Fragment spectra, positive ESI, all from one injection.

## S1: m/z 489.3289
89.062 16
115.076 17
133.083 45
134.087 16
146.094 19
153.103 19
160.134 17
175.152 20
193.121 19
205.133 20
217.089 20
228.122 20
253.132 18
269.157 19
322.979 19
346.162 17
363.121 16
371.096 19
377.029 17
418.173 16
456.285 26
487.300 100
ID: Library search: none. No formula scored well. By mass alone: 160.134 C8H18NO2+, 115.076 C6H11O2+. Retention time: 4.7 min.

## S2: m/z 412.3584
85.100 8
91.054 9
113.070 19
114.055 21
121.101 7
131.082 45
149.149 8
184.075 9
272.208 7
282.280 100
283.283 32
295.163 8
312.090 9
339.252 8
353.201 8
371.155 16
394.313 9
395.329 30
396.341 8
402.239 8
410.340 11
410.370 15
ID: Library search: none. No formula scored well. By mass alone: 121.101 C9H13+, 114.055 C5H8NO2+, 91.054 C7H7+, 85.100 C6H13+. Retention time: 5.8 min.

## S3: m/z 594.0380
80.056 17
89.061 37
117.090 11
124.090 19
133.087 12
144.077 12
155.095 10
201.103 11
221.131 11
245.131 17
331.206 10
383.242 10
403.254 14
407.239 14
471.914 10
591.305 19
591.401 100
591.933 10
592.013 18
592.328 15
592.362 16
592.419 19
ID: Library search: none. No formula scored well. By mass alone: 144.077 C5H10N3O2+. Retention time: 4.9 min.

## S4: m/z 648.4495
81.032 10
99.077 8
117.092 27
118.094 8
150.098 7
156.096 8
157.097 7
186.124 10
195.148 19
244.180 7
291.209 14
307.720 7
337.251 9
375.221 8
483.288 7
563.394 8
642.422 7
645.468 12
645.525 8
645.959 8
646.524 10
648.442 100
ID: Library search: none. No formula scored well. By mass alone: 157.097 C7H13N2O2+, 117.092 C6H13O2+. Retention time: 9.3 min.

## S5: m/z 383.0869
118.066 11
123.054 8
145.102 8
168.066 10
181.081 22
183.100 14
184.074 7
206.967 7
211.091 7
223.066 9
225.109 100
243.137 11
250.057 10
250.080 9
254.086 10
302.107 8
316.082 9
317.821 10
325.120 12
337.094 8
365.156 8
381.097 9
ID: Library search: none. No formula scored well. By mass alone: 145.102 C11H13+. Retention time: 1.0 min.

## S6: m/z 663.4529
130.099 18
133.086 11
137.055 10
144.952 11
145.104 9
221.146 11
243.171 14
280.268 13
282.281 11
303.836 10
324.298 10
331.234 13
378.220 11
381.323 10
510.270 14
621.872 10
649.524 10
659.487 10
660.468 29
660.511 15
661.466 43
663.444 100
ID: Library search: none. No formula scored well. By mass alone: 133.086 C6H13O3+. Retention time: 8.6 min.
